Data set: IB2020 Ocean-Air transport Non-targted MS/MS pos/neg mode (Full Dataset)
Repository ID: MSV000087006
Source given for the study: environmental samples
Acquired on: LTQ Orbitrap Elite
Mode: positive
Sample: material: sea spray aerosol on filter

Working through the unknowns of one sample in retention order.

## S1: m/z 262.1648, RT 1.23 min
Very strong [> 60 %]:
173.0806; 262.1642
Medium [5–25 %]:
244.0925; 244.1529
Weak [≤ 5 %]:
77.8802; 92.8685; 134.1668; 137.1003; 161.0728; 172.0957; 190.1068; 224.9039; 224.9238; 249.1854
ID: Best ion formula, uncertain: C12H24NO5+.
Peak assignments: 262.1642 precursor; 244.1529 C12H22NO4+ loss of H2O; 190.1068 C8H16NO4+ loss of C4H8O; 173.0806 C8H13O4+ loss of C4H11NO; 172.0957 C8H14NO3+ loss of C4H10O2

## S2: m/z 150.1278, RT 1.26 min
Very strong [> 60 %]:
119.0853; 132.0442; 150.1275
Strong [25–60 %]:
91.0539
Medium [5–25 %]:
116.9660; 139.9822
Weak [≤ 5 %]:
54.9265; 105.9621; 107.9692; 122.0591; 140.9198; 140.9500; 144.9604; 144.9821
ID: The ion is C10H16N+.

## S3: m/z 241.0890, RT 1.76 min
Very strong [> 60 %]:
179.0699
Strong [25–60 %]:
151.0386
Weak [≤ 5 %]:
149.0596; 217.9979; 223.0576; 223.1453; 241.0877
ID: Best ion formula, uncertain: C12H17O3S+.
Peak assignments: 241.0877 precursor; 179.0699 C10H11O3+ loss of C2H6S; 151.0386 C8H7O3+ loss of C4H10S
Ranked candidates for C12H17O3S [M]+: 0.14 COc1cc(C(=O)CC[S+](C)C)ccc1O (in silico); 0.86 something else

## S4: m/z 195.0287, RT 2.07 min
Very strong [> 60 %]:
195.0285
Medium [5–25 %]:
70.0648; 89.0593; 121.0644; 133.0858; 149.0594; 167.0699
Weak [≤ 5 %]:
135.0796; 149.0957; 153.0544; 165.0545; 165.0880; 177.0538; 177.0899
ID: Reads as calcium adduct ion (CaC3H11N2O5+).

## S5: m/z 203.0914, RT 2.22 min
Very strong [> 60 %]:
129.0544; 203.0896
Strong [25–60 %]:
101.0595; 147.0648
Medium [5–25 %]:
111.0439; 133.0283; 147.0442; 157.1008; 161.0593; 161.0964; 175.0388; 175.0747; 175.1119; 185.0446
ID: Best ion formula, uncertain: C9H15O5+.
Peak assignments: 203.0896 precursor; 147.0648 C6H11O4+ loss of C3H4O; 133.0283 C8H5O2+ loss of CH10O3; 129.0544 C6H9O3+ loss of C3H6O2; 111.0439 C6H7O2+ loss of C3H8O3; 101.0595 C5H9O2+

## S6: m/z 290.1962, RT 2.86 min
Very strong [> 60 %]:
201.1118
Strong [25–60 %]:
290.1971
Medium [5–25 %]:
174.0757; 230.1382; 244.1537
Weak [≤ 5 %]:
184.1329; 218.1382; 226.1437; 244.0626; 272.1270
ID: Best ion formula, uncertain: C14H28NO5+. This scan alone may not settle the call.
Peak assignments: 290.1971 precursor; 244.1537 C12H22NO4+ loss of C2H6O; 230.1382 C11H20NO4+ loss of C3H8O; 201.1118 C10H17O4+ loss of C4H11NO; 174.0757 C7H12NO4+

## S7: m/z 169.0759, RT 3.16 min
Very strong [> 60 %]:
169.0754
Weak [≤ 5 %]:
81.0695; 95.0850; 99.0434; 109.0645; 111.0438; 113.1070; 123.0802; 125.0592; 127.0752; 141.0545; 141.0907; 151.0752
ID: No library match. No confident formula. By mass alone: 95.0850 C7H11+, 81.0695 C6H9+.

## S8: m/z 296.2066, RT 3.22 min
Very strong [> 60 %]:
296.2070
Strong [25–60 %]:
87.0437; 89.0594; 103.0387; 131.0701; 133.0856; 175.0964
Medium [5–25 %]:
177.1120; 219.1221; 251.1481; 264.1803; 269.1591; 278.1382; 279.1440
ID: Best ion formula, uncertain: C13H30NO6+.
Peak assignments: 296.2070 precursor; 264.1803 C12H26NO5+ loss of CH4O; 251.1481 C11H23O6+ loss of C2H7N; 219.1221 C10H19O5+ loss of C3H11NO; 177.1120 C8H17O4+; 133.0856 C6H13O3+; 131.0701 C6H11O3+; 103.0387 C4H7O3+; 89.0594 C4H9O2+; 87.0437 C4H7O2+
